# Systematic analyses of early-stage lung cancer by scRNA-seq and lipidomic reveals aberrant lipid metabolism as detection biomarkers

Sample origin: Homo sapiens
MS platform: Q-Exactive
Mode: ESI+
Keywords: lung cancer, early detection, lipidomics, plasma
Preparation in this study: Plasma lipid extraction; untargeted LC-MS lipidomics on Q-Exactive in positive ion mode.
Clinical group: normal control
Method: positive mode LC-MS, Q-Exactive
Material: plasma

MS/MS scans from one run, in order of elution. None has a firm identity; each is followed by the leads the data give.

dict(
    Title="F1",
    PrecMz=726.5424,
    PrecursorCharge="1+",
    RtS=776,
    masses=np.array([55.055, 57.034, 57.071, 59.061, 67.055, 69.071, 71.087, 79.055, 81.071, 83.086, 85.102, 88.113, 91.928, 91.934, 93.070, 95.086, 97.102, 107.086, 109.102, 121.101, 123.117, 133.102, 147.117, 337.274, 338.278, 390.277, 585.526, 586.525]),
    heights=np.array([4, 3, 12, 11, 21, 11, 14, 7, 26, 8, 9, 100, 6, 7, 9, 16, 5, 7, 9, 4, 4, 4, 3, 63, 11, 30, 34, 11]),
    ann=["", "", "C4H9+", "", "C5H7+", "C5H9+", "C5H11+", "C6H7+", "C6H9+", "C6H11+", "C6H13+", "C5H14N+", "", "", "C7H9+", "C7H11+", "C7H13+", "C8H11+", "C8H13+", "", "", "", "", "C21H37O3+", "", "C20H41NO4P+", "C39H69O3+", "C38H68NO3+"]
)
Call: Likely the lipid PE O-36:4 (C41H76NO7P, [M+H]+). Confidence 0.87.

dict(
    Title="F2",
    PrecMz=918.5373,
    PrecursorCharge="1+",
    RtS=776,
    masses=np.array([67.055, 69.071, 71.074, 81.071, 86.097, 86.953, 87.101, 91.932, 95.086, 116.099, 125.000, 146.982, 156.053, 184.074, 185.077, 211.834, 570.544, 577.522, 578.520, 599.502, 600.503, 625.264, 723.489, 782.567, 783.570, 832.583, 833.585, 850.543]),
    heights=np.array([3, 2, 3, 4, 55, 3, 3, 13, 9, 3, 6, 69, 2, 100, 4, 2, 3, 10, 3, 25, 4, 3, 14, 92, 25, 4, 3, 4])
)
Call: Small ions: 95.086 C7H11+, 86.097 C5H12N+.

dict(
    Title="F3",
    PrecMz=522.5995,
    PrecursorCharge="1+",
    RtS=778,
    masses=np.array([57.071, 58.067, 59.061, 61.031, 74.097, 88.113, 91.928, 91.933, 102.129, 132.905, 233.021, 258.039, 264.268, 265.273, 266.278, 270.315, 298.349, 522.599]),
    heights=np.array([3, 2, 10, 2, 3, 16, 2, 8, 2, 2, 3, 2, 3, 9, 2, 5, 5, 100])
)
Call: The ion is C36H76N+.

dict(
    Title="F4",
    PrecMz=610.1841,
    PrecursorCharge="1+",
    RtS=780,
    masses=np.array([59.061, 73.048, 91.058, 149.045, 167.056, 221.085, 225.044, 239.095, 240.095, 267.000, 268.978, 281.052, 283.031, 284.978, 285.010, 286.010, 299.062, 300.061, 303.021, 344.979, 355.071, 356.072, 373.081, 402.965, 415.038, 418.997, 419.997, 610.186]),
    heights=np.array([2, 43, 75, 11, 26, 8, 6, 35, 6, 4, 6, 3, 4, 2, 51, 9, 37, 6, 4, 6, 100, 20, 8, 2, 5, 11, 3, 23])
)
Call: Reads as siloxane background ion. Confidence 0.95.

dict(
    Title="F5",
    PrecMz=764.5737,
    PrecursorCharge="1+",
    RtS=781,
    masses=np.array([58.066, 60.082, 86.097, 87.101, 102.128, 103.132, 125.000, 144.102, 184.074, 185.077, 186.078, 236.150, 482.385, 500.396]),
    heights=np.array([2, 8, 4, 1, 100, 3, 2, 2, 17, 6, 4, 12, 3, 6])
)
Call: Small ions: 102.128 C6H16N+, 60.082 C3H10N+.

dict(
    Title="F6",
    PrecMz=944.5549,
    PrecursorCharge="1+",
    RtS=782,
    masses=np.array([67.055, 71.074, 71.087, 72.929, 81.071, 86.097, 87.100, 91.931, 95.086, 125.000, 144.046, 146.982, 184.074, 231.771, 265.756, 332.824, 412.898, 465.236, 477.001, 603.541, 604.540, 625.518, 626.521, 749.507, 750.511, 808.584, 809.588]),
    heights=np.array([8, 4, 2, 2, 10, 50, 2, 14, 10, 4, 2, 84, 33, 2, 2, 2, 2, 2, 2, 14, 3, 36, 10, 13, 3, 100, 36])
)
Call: Small ions: 95.086 C7H11+, 86.097 C5H12N+, 81.071 C6H9+, 67.055 C5H7+.

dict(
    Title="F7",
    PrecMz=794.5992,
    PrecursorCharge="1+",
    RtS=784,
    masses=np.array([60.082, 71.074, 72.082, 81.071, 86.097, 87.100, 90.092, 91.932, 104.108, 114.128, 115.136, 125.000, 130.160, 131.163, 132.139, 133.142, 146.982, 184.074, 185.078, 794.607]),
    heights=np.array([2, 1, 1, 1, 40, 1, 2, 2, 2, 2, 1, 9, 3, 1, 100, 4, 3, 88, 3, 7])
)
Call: Small ions: 132.139 C7H18NO+, 86.097 C5H12N+.

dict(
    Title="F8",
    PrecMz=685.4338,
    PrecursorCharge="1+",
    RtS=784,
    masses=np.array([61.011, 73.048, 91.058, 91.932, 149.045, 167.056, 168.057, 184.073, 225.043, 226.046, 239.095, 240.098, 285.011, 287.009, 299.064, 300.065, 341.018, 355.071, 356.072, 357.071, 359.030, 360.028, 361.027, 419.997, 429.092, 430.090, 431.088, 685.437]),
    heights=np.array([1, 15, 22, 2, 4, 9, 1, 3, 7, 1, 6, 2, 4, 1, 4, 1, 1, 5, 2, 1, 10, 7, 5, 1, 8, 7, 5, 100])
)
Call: Reads as siloxane background ion. Confidence 0.95.

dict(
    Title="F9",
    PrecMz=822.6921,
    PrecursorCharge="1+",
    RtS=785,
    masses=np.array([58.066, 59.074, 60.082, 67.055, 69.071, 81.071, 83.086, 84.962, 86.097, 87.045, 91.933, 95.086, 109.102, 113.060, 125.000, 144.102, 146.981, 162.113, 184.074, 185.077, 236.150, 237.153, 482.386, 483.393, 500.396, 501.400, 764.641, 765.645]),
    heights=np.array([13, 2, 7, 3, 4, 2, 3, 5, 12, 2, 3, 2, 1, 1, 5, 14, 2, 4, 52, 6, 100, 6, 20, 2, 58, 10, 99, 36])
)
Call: Small ions: 86.097 C5H12N+, 60.082 C3H10N+, 58.066 C3H8N+.

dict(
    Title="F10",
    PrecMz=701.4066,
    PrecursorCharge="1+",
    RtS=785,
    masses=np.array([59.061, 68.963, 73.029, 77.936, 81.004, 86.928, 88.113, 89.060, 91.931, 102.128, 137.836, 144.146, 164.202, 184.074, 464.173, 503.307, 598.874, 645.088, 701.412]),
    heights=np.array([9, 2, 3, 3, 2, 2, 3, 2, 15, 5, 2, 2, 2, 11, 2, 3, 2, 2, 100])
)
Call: Small ions: 102.128 C6H16N+, 89.060 C4H9O2+, 88.113 C5H14N+, 73.029 C3H5O2+, 59.061 C2H7N2+.

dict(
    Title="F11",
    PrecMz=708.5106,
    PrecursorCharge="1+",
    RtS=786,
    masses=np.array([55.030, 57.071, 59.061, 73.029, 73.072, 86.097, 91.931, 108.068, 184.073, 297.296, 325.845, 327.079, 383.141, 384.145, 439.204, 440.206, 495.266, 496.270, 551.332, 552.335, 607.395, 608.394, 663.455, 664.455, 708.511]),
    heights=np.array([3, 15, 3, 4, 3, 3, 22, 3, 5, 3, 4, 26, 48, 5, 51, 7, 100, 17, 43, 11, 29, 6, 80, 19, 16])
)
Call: Mass differences fit C2H7N to 663.455. Small ions: 57.071 C4H9+. Candidate ion formulas, none certain: C37H76NO7P2+ 0.34.

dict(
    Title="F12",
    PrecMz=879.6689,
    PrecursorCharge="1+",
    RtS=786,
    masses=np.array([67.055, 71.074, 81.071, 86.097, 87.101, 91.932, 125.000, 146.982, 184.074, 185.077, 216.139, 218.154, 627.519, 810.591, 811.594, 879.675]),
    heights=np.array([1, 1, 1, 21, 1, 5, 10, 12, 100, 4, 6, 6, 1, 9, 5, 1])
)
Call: Best ion formula, uncertain: C51H93NO8P+.

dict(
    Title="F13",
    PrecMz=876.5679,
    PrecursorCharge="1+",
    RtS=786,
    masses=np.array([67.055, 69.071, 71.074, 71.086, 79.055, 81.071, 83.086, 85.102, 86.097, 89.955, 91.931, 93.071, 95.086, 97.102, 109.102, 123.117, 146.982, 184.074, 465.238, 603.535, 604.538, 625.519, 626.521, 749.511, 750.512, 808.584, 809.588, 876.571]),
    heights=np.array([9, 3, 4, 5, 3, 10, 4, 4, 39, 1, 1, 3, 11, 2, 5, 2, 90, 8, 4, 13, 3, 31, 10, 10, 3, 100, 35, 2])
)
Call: Small ions: 95.086 C7H11+, 86.097 C5H12N+, 81.071 C6H9+, 67.055 C5H7+.

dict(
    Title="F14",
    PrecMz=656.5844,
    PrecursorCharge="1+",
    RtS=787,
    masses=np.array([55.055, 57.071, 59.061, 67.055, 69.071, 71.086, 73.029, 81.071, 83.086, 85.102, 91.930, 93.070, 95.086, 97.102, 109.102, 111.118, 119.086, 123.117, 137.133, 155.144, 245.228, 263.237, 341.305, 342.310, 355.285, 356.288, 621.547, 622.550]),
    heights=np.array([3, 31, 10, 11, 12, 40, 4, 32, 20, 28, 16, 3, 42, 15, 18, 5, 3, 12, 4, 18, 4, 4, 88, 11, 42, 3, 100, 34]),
    ann=["", "C4H9+", "", "C5H7+", "C5H9+", "C5H11+", "C3H5O2+", "C6H9+", "C6H11+", "C6H13+", "", "", "C7H11+", "C7H13+", "C8H13+", "C8H15+", "", "C9H15+", "C10H17+", "C10H19O+", "", "", "C21H41O3+", "", "C21H39O4+", "", "C39H73O5+", ""]
)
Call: Best ion formula, uncertain: C39H78NO6+.

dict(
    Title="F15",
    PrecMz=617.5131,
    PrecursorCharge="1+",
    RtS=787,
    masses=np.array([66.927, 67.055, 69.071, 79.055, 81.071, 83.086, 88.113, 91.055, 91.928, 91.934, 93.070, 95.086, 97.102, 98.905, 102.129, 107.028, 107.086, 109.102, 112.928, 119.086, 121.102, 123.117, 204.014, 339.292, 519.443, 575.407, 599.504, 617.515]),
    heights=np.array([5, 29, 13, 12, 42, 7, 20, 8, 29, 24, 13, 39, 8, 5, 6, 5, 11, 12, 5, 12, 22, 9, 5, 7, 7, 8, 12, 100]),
    ann=["", "C5H7+", "C5H9+", "C6H7+", "C6H9+", "C6H11+", "", "C7H7+", "", "", "C7H9+", "C7H11+", "C7H13+", "", "", "", "C8H11+", "C8H13+", "", "C9H11+", "C9H13+", "C9H15+", "", "C21H39O3+", "C33H59O4+", "", "C39H67O4+", "C39H69O5+ precursor"]
)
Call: Best ion formula, uncertain: C39H69O5+.

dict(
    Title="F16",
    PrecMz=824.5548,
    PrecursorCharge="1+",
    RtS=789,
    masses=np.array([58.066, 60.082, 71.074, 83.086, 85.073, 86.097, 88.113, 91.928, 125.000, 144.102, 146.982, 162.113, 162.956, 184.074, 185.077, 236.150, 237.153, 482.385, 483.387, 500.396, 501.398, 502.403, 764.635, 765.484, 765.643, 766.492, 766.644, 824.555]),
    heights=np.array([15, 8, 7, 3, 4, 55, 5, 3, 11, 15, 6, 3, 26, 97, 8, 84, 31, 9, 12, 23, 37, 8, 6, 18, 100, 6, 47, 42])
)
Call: Mass differences fit C3H9N to 765.484. Small ions: 88.113 C5H14N+, 86.097 C5H12N+, 60.082 C3H10N+, 58.066 C3H8N+.

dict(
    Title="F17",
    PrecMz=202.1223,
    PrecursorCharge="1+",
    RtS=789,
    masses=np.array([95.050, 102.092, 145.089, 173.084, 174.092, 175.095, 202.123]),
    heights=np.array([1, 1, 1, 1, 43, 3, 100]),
    ann=["", "", "", "", "C11H12NO+", "", "C13H16NO+ precursor"]
)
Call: Tentatively 6-ethoxy-2,4-dimethylquinoline, CCOc1ccc2nc(C)cc(C)c2c1 (C13H15NO, [M+H]+). Class: Quinolines and derivatives. Confidence 0.67.
Candidates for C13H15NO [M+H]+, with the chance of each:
6-ethoxy-2,4-dimethylquinoline, CCOc1ccc2nc(C)cc(C)c2c1, p=0.67
not listed, p=0.33

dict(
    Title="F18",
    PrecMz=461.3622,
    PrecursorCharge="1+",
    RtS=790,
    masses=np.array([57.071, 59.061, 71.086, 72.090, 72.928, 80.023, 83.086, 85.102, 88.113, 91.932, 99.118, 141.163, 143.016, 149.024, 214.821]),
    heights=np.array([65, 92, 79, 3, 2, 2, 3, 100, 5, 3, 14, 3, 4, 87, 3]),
    ann=["C4H9+", "", "C5H11+", "", "", "", "", "C6H13+", "", "", "C7H15+", "", "", "C8H5O3+", ""]
)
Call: [M+H]+ of C29H48O4; a weak lead is CC(C)CCCCCCCCOC(=O)c1ccccc1C(=O)OCCCCCCCC(C)C or something close to it. Class: Benzene and substituted derivatives. Confidence 0.51.
Candidates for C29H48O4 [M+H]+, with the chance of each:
CC(C)CCCCCCCCOC(=O)c1ccccc1C(=O)OCCCCCCCC(C)C, p=0.10
1-O-decyl 2-O-undecyl benzene-1,2-dicarboxylate, CCCCCCCCCCCOC(=O)c1ccccc1C(=O)OCCCCCCCCCC, p=0.08
CC(C)CCCCCCCCCCOC(=O)c1ccccc1C(=O)OCCCCCC(C)C, p=0.05
1-O-decyl 2-O-(9-methyldecyl) benzene-1,2-dicarboxylate, CCCCCCCCCCOC(=O)c1ccccc1C(=O)OCCCCCCCCC(C)C, p=0.04
2-O-(8-methylnonyl) 1-O-undecyl benzene-1,2-dicarboxylate, CCCCCCCCCCCOC(=O)c1ccccc1C(=O)OCCCCCCCC(C)C, p=0.03
not listed, p=0.70

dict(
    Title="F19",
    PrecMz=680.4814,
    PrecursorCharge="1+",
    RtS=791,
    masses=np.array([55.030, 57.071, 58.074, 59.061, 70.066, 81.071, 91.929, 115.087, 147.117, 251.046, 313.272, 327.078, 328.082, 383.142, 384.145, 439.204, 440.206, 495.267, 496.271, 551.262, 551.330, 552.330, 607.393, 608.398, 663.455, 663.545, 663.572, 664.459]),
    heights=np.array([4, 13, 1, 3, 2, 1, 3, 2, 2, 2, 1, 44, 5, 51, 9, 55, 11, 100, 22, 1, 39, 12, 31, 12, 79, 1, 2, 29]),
    ann=["", "C4H9+ from *C(C)(C)C", "", "", "", "", "", "", "", "", "", "C18H16O4P+", "", "C22H24O4P+", "", "C26H32O4P+", "", "C30H40O4P+", "", "", "C34H48O4P+", "", "C38H56O4P+", "", "C42H64O4P+", "", "", ""]
)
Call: Likely Tris(2,4-di-tert-butylphenyl)phosphate, CC(C)(C)c1ccc(OP(=O)(Oc2ccc(C(C)(C)C)cc2C(C)(C)C)Oc2ccc(C(C)(C)C)cc2C(C)(C)C)c(C(C)(C)C)c1 (C42H63O4P, [M+NH4]+). Class: Organic phosphoric acids and derivatives. Confidence 0.85.
Candidates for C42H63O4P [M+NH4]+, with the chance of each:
Tris(2,4-di-tert-butylphenyl)phosphate, CC(C)(C)c1ccc(OP(=O)(Oc2ccc(C(C)(C)C)cc2C(C)(C)C)Oc2ccc(C(C)(C)C)cc2C(C)(C)C)c(C(C)(C)C)c1, p=0.85
not listed, p=0.15
